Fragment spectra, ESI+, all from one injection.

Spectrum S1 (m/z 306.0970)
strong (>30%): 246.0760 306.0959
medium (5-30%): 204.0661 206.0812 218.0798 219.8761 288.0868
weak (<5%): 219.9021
Ion C15H16NO6+, likely [M+H]+ of C15H15NO6; structure open. RT = 2.6 min.
Peak formulas, by exact mass: 204.0661 C11H10NO3+ | 206.0812 C11H12NO3+ | 246.0760 C13H12NO4+ | 288.0868 C15H14NO5+ | 306.0959 C15H16NO6+ (precursor)

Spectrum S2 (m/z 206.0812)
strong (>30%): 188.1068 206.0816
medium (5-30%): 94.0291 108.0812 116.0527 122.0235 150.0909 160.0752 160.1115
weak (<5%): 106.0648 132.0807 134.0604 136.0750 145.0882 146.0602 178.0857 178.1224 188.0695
Composition C11H12NO3+; not identified further. RT = 2.6 min.
Peak formulas, by exact mass: 94.0291 C5H4NO+ | 106.0648 C7H8N+ | 108.0812 C7H10N+ | 122.0235 C6H4NO2+ | 132.0807 C9H10N+ | 134.0604 C8H8NO+ | 136.0750 C8H10NO+ | 146.0602 C9H8NO+ | 150.0909 C9H12NO+ | 160.0752 C10H10NO+ | 178.0857 C10H12NO2+ | 206.0816 C11H12NO3+ (precursor)

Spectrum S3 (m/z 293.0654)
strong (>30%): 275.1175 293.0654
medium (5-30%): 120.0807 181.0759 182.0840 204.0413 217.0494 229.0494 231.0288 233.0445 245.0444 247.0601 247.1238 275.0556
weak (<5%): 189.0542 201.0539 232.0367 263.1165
Precursor loses H2O to 275.0556, CH2O2 to 247.0601, C2H4O2 to 233.0445, CH2O2 + H2O to 229.0494. No formula scored well. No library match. RT = 2.4 min

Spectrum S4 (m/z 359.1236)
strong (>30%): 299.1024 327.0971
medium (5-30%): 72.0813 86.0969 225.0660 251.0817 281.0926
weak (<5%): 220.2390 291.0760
Precursor loses CH4O to 327.0971, C2H4O2 to 299.1024. Fragments with one fitting formula: 86.0969 C5H12N+, 72.0813 C4H10N+. No formula scored well. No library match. RT = 2.7 min

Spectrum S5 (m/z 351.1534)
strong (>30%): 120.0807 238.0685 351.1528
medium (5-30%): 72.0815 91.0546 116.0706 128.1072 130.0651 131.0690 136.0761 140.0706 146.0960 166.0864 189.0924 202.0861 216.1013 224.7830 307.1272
Ion C15H24N2NaO6+, likely [M+Na]+ of C15H24N2O6; structure open. This ion alone may not settle the call. RT = 2.5 min.
Peak formulas, by exact mass: 72.0815 C4H10N+ | 91.0546 C7H7+ | 116.0706 C5H10NO2+ | 120.0807 C8H10N+ | 128.1072 C7H14NO+ | 130.0651 C9H8N+ | 136.0761 C8H10NO+ | 140.0706 C7H10NO2+ | 146.0960 C10H12N+ | 166.0864 C9H12NO2+ | 202.0861 C12H12NO2+ | 238.0685 C9H13NNaO5+ | 307.1272 C13H20N2NaO5+ | 351.1528 C15H24N2NaO6+ (precursor)

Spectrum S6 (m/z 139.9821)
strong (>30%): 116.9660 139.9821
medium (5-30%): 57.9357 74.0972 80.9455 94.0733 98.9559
Likely inorganic or metal-containing ion. RT = 2.6 min

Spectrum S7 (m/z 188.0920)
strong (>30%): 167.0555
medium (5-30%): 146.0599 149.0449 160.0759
Likely siloxane background ion. RT = 2.6 min

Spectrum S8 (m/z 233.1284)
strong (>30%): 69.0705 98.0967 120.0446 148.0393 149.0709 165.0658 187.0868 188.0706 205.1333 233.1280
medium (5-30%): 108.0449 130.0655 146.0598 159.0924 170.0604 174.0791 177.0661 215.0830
Tentative composition C13H17N2O2+. RT = 2.4 min.
Peak formulas, by exact mass: 69.0705 C5H9+ | 98.0967 C6H12N+ | 108.0449 C6H6NO+ | 120.0446 C7H6NO+ | 130.0655 C9H8N+ | 146.0598 C9H8NO+ | 148.0393 C8H6NO2+ | 149.0709 C8H9N2O+ | 159.0924 C10H11N2+ | 165.0658 C8H9N2O2+ | 170.0604 C11H8NO+ | 174.0791 C10H10N2O+• | 177.0661 C9H9N2O2+ | 187.0868 C11H11N2O+ | 188.0706 C11H10NO2+ | 205.1333 C12H17N2O+ | 233.1280 C13H17N2O2+ (precursor)

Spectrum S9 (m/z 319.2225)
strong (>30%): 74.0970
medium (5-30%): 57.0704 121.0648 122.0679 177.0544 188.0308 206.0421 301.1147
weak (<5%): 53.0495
Formula candidates: C15H31N2O5+ (score 0.53, explains 46%). The first would be C15H30N2O5 as [M+H]+. Assuming C15H31N2O5+: main product ions: 121.0648 C8H9O+, 74.0970 C4H12N+, 57.0704 C4H9+. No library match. RT = 2.5 min

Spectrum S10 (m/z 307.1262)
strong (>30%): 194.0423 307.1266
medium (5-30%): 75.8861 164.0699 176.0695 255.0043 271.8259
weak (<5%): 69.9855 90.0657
Tentative composition C13H20N2NaO5+. A better scan would help confirm this. RT = 2.5 min.
Peak formulas, by exact mass: 164.0699 C9H10NO2+ | 194.0423 C7H9NNaO4+ | 307.1266 C13H20N2NaO5+ (precursor)

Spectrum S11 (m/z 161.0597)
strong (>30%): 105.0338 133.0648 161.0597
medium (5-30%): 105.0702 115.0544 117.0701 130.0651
Ion C10H9O2+, likely [M+H]+ of C10H8O2; structure open. RT = 2.7 min.
Peak formulas, by exact mass: 105.0338 C7H5O+ | 105.0702 C8H9+ | 115.0544 C9H7+ | 117.0701 C9H9+ | 133.0648 C9H9O+ | 161.0597 C10H9O2+ (precursor)

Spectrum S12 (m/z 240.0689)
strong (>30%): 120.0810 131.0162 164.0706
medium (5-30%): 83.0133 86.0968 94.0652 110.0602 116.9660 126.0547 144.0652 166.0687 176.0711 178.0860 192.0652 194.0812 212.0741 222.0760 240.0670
Tentative composition C11H14NO3S+. RT = 2.4 min.
Peak formulas, by exact mass: 83.0133 C4H3O2+ | 94.0652 C6H8N+ | 110.0602 C6H8NO+ | 120.0810 C8H10N+ | 126.0547 C6H8NO2+ | 131.0162 C5H7O2S+ | 144.0652 C6H10NO3+ | 164.0706 C9H10NO2+ | 166.0687 C9H12NS+ | 176.0711 C10H10NO2+ | 178.0860 C10H12NO2+ | 192.0652 C10H10NO3+ | 194.0812 C10H12NO3+ | 212.0741 C10H14NO2S+ | 240.0670 C11H14NO3S+ (precursor)
Possible structures for C11H13NO3S [M+H]+ (probability): CSCCC1C(=O)OCc2ccc(C=O)n21: 10% | none of these: 90%

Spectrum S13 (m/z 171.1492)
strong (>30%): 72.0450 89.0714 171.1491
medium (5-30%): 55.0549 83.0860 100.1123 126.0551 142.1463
Ion C9H19N2O+, likely [M+H]+ of C9H18N2O; structure open. RT = 2.4 min.
Peak formulas, by exact mass: 55.0549 C4H7+ | 72.0450 C3H6NO+ | 83.0860 C6H11+ | 89.0714 C3H9N2O+ | 100.1123 C6H14N+ | 171.1491 C9H19N2O+ (precursor)
Possible structures for C9H18N2O [M+H]+ (probability): 3-Cyclohexyl-1,1-dimethylurea, CN(C)C(=O)NC1CCCCC1: 28% | none of these: 72%

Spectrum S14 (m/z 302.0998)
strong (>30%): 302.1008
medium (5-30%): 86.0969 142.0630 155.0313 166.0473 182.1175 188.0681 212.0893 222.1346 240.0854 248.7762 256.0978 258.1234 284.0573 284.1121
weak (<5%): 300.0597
Tentative composition C14H17NNaO5+. A better scan would help confirm this. RT = 2.4 min

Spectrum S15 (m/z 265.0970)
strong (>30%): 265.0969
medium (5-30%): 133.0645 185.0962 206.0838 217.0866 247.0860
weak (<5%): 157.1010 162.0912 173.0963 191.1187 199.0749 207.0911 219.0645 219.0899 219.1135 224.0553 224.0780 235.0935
Ion C16H13N2O2+, likely [M+H]+ of C16H12N2O2; structure open. RT = 2.8 min

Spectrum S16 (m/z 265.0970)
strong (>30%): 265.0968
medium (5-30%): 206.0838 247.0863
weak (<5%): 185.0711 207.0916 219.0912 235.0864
Likely Perlolyrine, OCc1ccc(-c2nccc3c2[nH]c2ccccc23)o1 (C16H12N2O2, [M+H]+). RT = 2.4 min.
Peak formulas, by exact mass: 185.0711 C11H9N2O+ | 206.0838 C14H10N2+• | 207.0916 C14H11N2+ | 219.0912 C15H11N2+ | 235.0864 C15H11N2O+ | 247.0863 C16H11N2O+ | 265.0968 C16H13N2O2+ (precursor)
Possible structures for C16H12N2O2 [M+H]+ (probability): Perlolyrine, OCc1ccc(-c2nccc3c2[nH]c2ccccc23)o1: 74% | none of these: 26%

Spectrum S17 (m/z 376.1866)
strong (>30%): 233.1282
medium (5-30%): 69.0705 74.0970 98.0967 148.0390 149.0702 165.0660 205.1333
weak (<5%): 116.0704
Tentative composition C19H26N3O5+. RT = 2.7 min.
Peak formulas, by exact mass: 69.0705 C5H9+ | 74.0970 C4H12N+ | 98.0967 C6H12N+ | 116.0704 C5H10NO2+ | 148.0390 C8H6NO2+ | 165.0660 C8H9N2O2+ | 205.1333 C12H17N2O+ | 233.1282 C13H17N2O2+

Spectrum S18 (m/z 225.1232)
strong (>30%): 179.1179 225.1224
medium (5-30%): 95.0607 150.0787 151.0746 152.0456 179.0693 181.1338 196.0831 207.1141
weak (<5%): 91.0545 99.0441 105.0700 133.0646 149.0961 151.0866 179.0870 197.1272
Ion C11H17N2O3+, likely [M+H]+ of C11H16N2O3; structure open. RT = 2.6 min.
Peak formulas, by exact mass: 91.0545 C7H7+ | 95.0607 C5H7N2+ | 99.0441 C5H7O2+ | 105.0700 C8H9+ | 133.0646 C9H9O+ | 149.0961 C10H13O+ | 150.0787 C8H10N2O+• | 151.0866 C8H11N2O+ | 179.1179 C10H15N2O+ | 181.1338 C10H17N2O+ | 207.1141 C11H15N2O2+ | 225.1224 C11H17N2O3+ (precursor)

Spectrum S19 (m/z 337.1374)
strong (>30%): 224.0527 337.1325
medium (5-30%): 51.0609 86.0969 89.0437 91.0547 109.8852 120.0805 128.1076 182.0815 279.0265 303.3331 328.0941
Fragments with one fitting formula: 128.1076 C7H14NO+, 91.0547 C7H7+, 86.0969 C5H12N+. Formula candidates: C20H21N2OS+ (score 0.09, explains 45%). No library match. RT = 2.4 min

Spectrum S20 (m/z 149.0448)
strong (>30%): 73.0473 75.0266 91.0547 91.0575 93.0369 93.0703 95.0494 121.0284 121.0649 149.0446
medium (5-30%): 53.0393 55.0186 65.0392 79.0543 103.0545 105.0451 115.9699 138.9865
Fragments with one fitting formula: 105.0451 C6H5N2+, 95.0494 C6H7O+, 79.0543 C6H7+. No formula scored well. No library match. RT = 2.6 min

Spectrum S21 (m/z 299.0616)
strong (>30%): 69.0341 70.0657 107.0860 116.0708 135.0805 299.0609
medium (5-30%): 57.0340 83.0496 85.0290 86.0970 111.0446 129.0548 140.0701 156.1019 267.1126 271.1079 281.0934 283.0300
Fragments with one fitting formula: 86.0970 C5H12N+, 85.0290 C4H5O2+, 83.0496 C5H7O+, 57.0340 C3H5O+. Possible markers: 86.0970 (leucine or isoleucine immonium). No formula scored well. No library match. RT = 2.5 min

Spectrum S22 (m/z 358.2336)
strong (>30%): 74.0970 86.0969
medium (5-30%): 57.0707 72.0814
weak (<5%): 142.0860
Formula candidates: C17H32N3O5+ (score 0.74, explains 74%). The first would be C17H31N3O5 as [M+H]+. Assuming C17H32N3O5+: main product ions: 142.0860 C7H12NO2+, 86.0969 C5H12N+, 74.0970 C4H12N+, 72.0814 C4H10N+, 57.0707 C4H9+. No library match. RT = 2.4 min

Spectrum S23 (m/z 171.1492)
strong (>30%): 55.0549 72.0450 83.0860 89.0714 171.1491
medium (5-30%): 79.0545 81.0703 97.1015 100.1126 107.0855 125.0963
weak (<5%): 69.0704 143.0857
Ion C9H19N2O+, likely [M+H]+ of C9H18N2O; structure open. RT = 2.8 min.
Peak formulas, by exact mass: 55.0549 C4H7+ | 69.0704 C5H9+ | 72.0450 C3H6NO+ | 79.0545 C6H7+ | 81.0703 C6H9+ | 83.0860 C6H11+ | 89.0714 C3H9N2O+ | 97.1015 C7H13+ | 100.1126 C6H14N+ | 107.0855 C8H11+ | 125.0963 C8H13O+ | 171.1491 C9H19N2O+ (precursor)
Possible structures for C9H18N2O [M+H]+ (probability): 3-Cyclohexyl-1,1-dimethylurea, CN(C)C(=O)NC1CCCCC1: 48% | none of these: 52%

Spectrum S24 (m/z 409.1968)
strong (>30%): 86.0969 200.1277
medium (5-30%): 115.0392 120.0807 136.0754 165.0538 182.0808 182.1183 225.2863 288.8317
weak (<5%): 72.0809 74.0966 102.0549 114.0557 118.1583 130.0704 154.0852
Ion C20H29N2O7+, likely [M+H]+ of C20H28N2O7; structure open. Class: Carboxylic acids and derivatives. A better scan would help confirm this. RT = 2.6 min.
Peak formulas, by exact mass: 72.0809 C4H10N+ | 74.0966 C4H12N+ | 86.0969 C5H12N+ | 102.0549 C4H8NO2+ | 114.0557 C5H8NO2+ | 115.0392 C5H7O3+ | 120.0807 C8H10N+ | 136.0754 C8H10NO+ | 182.0808 C9H12NO3+ | 182.1183 C10H16NO2+ | 200.1277 C10H18NO3+

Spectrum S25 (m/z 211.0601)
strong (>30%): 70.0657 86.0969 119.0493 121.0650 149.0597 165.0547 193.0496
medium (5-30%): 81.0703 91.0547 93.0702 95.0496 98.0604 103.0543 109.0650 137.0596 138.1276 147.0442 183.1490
Precursor loses H2O to 193.0496, CH2O2 to 165.0547. Fragments with one fitting formula: 121.0650 C8H9O+, 109.0650 C7H9O+, 103.0543 C8H7+, 95.0496 C6H7O+, 93.0702 C7H9+, 91.0547 C7H7+, 81.0703 C6H9+. Possible markers: 91.0547 (benzyl or tropylium). No formula scored well. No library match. RT = 2.7 min

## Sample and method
Organisms in the study include: Botrytis cinerea, Bacillus subtilis
Mass spectrometer: Q Exactive HF
Method: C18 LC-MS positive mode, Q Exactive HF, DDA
Title: Botrytis-Bacillus - Interaction
